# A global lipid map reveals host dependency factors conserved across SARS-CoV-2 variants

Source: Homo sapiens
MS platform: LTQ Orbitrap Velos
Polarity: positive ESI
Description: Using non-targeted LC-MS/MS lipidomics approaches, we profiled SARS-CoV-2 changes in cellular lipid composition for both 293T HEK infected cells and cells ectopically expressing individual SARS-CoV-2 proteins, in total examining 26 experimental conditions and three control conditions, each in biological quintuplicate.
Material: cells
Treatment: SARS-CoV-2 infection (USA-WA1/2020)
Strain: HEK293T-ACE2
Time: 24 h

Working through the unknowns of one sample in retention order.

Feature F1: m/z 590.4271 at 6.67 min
121.0652 <21> [C8H9O+]
131.0707 <5> [C6H11O3+]
133.0864 <100>
135.0810 <2>
147.0810 <9> [C10H11O+]
149.0966 <6> [C10H13O+]
163.1123 <4> [C11H15O+]
165.0916 <30> [C10H13O2+]
167.1073 <2>
175.0969 <3>
177.1128 <26>
191.1075 <4> [C12H15O2+]
193.1232 <3>
209.1180 <14> [C12H17O3+]
211.1339 <3>
221.1387 <3>
235.1337 <2>
245.1914 <2>
247.2065 <42> [C17H27O+]
273.2221 <6> [C19H29O+]
289.2531 <2>
291.2329 <73> [C19H31O2+]
315.1814 <2>
317.2493 <2>
335.2591 <6>
359.2075 <2>
447.2605 <6> [C22H39O9+]
573.4022 <4>
Result: Tentatively CCCCCCCCCc1ccc(OCCOCCOCCOCCOCCOCCOCCOCCO)cc1 or a related isomer (C31H56O9, [M+NH4]+).
Structure candidates for C31H56O9 [M+NH4]+, most likely first: CCCCCCCCCc1ccc(OCCOCCOCCOCCOCCOCCOCCOCCO)cc1 0.32; CCCCCCC(C)(C)c1ccc(OCCOCCOCCOCCOCCOCCOCCOCCO)cc1 0.06; CCC(C)CCC(CC)c1ccc(OCCOCCOCCOCCOCCOCCOCCOCCO)cc1 0.04; CCCCC(CCCC)c1ccc(OCCOCCOCCOCCOCCOCCOCCOCCO)cc1 0.04; CCCCCC(C)(CC)c1ccc(OCCOCCOCCOCCOCCOCCOCCOCCO)cc1 0.03; none of these 0.51

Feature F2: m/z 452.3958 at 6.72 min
97.1017 <5> [C7H13+]
99.1171 <3>
109.1009 <2>
111.1169 <3>
113.1327 <3>
117.0908 <2>
125.1328 <2>
127.1482 <2>
133.0865 <100>
141.1639 <1>
151.0970 <7> [C6H15O4+]
167.9939 <14>
177.1132 <18>
185.1330 <5> [C14H17+]
195.1231 <5> [C8H19O5+]
197.2272 <2>
239.1502 <24> [C10H23O6+]
241.2545 <2>
249.1643 <2>
261.0724 <2>
268.2552 <2>
285.2787 <3>
329.3167 <1>
389.8838 <1>
414.4005 <1>
416.1511 <3>
434.1639 <9>
435.3694 <6> [C24H51O6+]
Result: Tentatively CCCCCCCCCCCCCCOCCOCCOCCOCCOCCO or a related isomer (C24H50O6, [M+NH4]+). Likely class: Organooxygen compounds.
Structure candidates for C24H50O6 [M+NH4]+, most likely first: CCCCCCCCCCCCCCOCCOCCOCCOCCOCCO 0.33; none of these 0.67

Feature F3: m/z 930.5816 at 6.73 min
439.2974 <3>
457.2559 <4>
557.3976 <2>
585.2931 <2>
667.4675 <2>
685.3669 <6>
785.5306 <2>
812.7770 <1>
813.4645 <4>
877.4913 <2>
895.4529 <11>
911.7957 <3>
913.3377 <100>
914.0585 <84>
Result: Tentative composition C48H84NO16+. A better scan would help confirm this. Some main peaks are unassigned, so the spectrum may be mixed.

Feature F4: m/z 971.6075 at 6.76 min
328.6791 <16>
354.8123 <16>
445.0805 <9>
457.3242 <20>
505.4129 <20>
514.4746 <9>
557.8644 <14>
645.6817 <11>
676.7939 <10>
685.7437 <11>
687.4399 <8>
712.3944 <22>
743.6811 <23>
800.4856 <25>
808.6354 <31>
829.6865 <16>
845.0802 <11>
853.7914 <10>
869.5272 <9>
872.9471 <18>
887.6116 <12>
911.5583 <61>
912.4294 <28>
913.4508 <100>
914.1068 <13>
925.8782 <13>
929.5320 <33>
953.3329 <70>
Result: Tentative composition C50H87N2O16+. Another ion of the same compound would help confirm this.

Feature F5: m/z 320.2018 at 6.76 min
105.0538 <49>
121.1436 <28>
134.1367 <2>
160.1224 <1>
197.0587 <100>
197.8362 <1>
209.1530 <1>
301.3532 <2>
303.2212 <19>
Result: Ion formula C22H26NO+; adduct and structure open. A better scan would help confirm this. Some main peaks are unassigned, so the spectrum may be mixed.

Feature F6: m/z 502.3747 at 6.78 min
119.0499 <1>
121.0653 <40> [C8H9O+]
131.0708 <2>
133.0865 <100>
135.0807 <2>
147.0810 <11> [C10H11O+]
149.0966 <7> [C10H13O+]
163.1126 <6> [C11H15O+]
165.0917 <60> [C10H13O2+]
167.1078 <3>
175.1124 <1>
177.1130 <26>
191.1079 <3>
193.1221 <3>
207.1384 <2>
209.1181 <30> [C12H17O3+]
221.1383 <2>
227.1288 <2>
235.1331 <1>
247.2067 <33> [C17H27O+]
253.1445 <3>
271.1550 <8> [C14H23O5+]
273.2224 <3>
291.2331 <65>
315.1818 <7> [C16H27O6+]
335.2595 <6>
359.2079 <45> [C18H31O7+]
485.3490 <9> [C27H49O7+]
Result: Tentatively CCCCCCCCCc1ccc(OCCOCCOCCOCCOCCOCCO)cc1 or a related isomer (C27H48O7, [M+NH4]+). Likely class: Benzene and substituted derivatives.
Structure candidates for C27H48O7 [M+NH4]+, most likely first: CCCCCCCCCc1ccc(OCCOCCOCCOCCOCCOCCO)cc1 0.37; CCCCCCC(C)(C)c1ccc(OCCOCCOCCOCCOCCOCCO)cc1 0.29; CCC(C)CCC(CC)c1ccc(OCCOCCOCCOCCOCCOCCO)cc1 0.04; none of these 0.30

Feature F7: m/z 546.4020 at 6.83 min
121.0653 <27> [C8H9O+]
131.0709 <3>
133.0865 <100>
135.0809 <2>
147.0810 <10> [C10H11O+]
149.0969 <5> [C10H13O+]
163.1124 <3>
165.0917 <40> [C10H13O2+]
167.1071 <2>
177.1129 <25>
191.1074 <5> [C12H15O2+]
193.1230 <2>
209.1181 <20> [C12H17O3+]
211.1339 <2>
221.1387 <3>
245.1907 <2>
247.2067 <39> [C17H27O+]
253.1446 <2>
271.1550 <2>
273.2224 <5> [C19H29O+]
289.2549 <2>
291.2331 <72> [C19H31O2+]
315.1810 <4>
317.2482 <1>
335.2595 <7>
359.2083 <4>
403.2342 <16> [C20H35O8+]
529.3757 <6> [C29H53O8+]
Result: Tentatively CCCCCCCCCc1ccc(OCCOCCOCCOCCOCCOCCOCCO)cc1 or a related isomer (C29H52O8, [M+NH4]+).
Structure candidates for C29H52O8 [M+NH4]+, most likely first: CCCCCCCCCc1ccc(OCCOCCOCCOCCOCCOCCOCCO)cc1 0.21; CCCCCCC(C)(C)c1ccc(OCCOCCOCCOCCOCCOCCOCCO)cc1 0.17; none of these 0.62

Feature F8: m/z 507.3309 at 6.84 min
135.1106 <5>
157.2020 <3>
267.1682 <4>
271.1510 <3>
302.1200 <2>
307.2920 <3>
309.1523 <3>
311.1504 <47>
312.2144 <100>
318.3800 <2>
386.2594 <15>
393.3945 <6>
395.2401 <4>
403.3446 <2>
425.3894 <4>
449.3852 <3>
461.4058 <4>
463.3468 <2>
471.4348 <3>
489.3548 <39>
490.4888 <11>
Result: Ion formula C27H48NaO7+; adduct and structure open. Another ion of the same compound would help confirm this.

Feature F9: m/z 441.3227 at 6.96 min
93.0702 <3>
119.0498 <2>
121.0653 <100> [C8H9O+]
133.0865 <94>
135.0809 <4>
139.0756 <1>
147.0811 <18> [C10H11O+]
149.0967 <14> [C10H13O+]
161.0965 <1>
163.1124 <7> [C11H15O+]
165.0917 <82> [C10H13O2+]
177.1131 <12>
177.1280 <2>
183.1024 <1>
191.1075 <1>
193.1233 <2>
207.1389 <1>
209.1182 <27> [C12H17O3+]
227.1287 <7> [C12H19O4+]
247.2067 <43> [C17H27O+]
253.1439 <1>
271.1552 <7> [C14H23O5+]
273.2232 <1>
291.2332 <44> [C19H31O2+]
315.1815 <29> [C16H27O6+]
Result: Tentatively CCCCCCCCCc1ccc(OCCOCCOCCOCCOCCO)cc1 or a related isomer (C25H44O6, [M+H]+). Likely class: Phenol ethers.
Structure candidates for C25H44O6 [M+H]+, most likely first: CCCCCCCCCc1ccc(OCCOCCOCCOCCOCCO)cc1 0.21; CCCCCCC(C)(C)c1ccc(OCCOCCOCCOCCOCCO)cc1 0.09; CCC(C)CCC(CC)c1ccc(OCCOCCOCCOCCOCCO)cc1 0.04; none of these 0.66

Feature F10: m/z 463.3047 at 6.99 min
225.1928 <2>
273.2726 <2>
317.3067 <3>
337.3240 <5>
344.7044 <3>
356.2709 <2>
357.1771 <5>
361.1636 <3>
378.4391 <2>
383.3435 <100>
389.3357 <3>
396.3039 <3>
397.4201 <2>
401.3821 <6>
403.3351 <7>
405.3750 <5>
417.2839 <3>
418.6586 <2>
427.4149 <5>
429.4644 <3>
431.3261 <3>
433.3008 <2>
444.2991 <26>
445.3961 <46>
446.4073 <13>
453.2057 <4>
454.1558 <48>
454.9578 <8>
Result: Ion formula C25H44NaO6+; adduct and structure open. Another ion of the same compound would help confirm this.

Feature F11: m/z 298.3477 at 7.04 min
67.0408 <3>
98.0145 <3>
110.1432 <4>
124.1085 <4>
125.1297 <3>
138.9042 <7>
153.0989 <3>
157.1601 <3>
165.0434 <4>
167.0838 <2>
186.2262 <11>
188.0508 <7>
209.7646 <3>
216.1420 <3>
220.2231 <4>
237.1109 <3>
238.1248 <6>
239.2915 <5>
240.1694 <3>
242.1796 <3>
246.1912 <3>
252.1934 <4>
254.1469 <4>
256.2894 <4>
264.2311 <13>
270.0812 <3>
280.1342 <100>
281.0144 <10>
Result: Tentative composition C20H44N+. Some main peaks are unassigned, so the spectrum may be mixed.

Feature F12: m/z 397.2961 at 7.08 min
93.0702 <3>
95.0494 <1>
119.0495 <2>
119.0858 <1>
121.0652 <100> [C8H9O+]
133.0864 <39>
135.0810 <3>
147.0810 <11> [C10H11O+]
149.0965 <7> [C10H13O+]
163.1124 <2>
165.0917 <65> [C10H13O2+]
177.1131 <6>
183.1024 <6> [C10H15O3+]
209.1181 <15> [C12H17O3+]
227.1288 <4>
247.2066 <19> [C17H27O+]
271.1552 <27> [C14H23O5+]
291.2331 <13> [C19H31O2+]
Result: Tentatively nonoxynol 4, CCCCCCCCCc1ccc(OCCOCCOCCOCCO)cc1 or a related isomer (C23H40O5, [M+H]+).
Structure candidates for C23H40O5 [M+H]+, most likely first: nonoxynol 4, CCCCCCCCCc1ccc(OCCOCCOCCOCCO)cc1 0.08; CCCCCCC(C)(C)c1ccc(OCCOCCOCCOCCO)cc1 0.06; none of these 0.86

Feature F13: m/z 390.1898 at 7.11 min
105.0703 <100> [C8H9+]
182.0642 <21> [C9H12NOS+]
208.0799 <6> [C11H14NOS+]
286.1272 <60> [C17H20NOS+]
312.1430 <5> [C19H22NOS+]
390.1905 <6> [C25H28NOS+ precursor]
Result: Tentative composition C25H28NOS+.

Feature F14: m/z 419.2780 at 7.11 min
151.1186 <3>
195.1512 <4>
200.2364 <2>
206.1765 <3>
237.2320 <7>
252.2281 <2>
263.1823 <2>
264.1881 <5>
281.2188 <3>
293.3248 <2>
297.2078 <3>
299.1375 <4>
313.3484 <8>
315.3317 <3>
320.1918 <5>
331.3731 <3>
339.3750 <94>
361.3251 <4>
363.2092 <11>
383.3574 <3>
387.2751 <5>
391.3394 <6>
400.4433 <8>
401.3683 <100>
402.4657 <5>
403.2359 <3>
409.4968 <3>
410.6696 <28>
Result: Ion formula C23H40NaO5+; adduct and structure open. Another ion of the same compound would help confirm this. Some main peaks are unassigned, so the spectrum may be mixed.

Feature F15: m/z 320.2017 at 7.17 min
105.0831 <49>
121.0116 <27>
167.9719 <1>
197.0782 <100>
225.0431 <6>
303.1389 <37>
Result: Tentative composition C22H26NO+. A better scan would help confirm this. Some main peaks are unassigned, so the spectrum may be mixed.

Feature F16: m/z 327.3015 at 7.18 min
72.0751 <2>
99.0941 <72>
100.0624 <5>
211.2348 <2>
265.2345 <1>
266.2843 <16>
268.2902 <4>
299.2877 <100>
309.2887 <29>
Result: Tentative composition C19H39N2O2+. A better scan would help confirm this. Some main peaks are unassigned, so the spectrum may be mixed.

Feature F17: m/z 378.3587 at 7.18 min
91.0542 <10> [C7H7+]
95.0852 <8> [C7H11+]
100.1124 <100>
104.1261 <3>
105.0702 <14> [C8H9+]
117.0699 <6>
147.0802 <3>
147.1171 <10> [C11H15+]
151.0964 <10> [C6H15O4+]
202.8839 <3>
216.2729 <4>
244.8473 <3>
261.2209 <4>
279.2320 <20>
280.2545 <7>
296.1655 <6>
336.2331 <8>
342.2191 <3>
350.2481 <4>
360.2312 <6>
360.2729 <7>
Result: Tentative composition C21H48NO4+. Another ion of the same compound would help confirm this.

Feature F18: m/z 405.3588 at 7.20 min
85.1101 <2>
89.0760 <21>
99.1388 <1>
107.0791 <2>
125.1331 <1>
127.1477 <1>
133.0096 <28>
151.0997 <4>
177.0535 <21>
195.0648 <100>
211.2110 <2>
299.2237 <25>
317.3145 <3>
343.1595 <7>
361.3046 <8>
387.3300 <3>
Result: Ion formula C23H49O5+; adduct and structure open. A better scan would help confirm this.

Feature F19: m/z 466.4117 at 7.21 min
91.0757 <1>
97.1015 <5> [C7H13+]
99.1173 <2>
104.1071 <4>
105.0702 <3>
111.1171 <4>
113.1326 <2>
117.0912 <3>
125.1329 <1>
127.1484 <2>
133.0864 <100>
135.1028 <1>
141.1640 <1>
151.0967 <9> [C6H15O4+]
167.9941 <4>
177.1128 <19>
181.0264 <1>
184.0738 <2>
195.1236 <8> [C8H19O5+]
199.1502 <1>
211.2425 <2>
221.1391 <2>
239.1497 <31> [C10H23O6+]
240.0997 <2>
255.2687 <1>
299.2950 <3>
448.1761 <2>
449.3850 <9> [C25H53O6+]
Result: Tentatively CCCCCCCCCCCCCCCOCCOCCOCCOCCOCCO or a related isomer (C25H52O6, [M+NH4]+). Likely class: Organooxygen compounds.
Structure candidates for C25H52O6 [M+NH4]+, most likely first: CCCCCCCCCCCCCCCOCCOCCOCCOCCOCCO 0.54; none of these 0.46
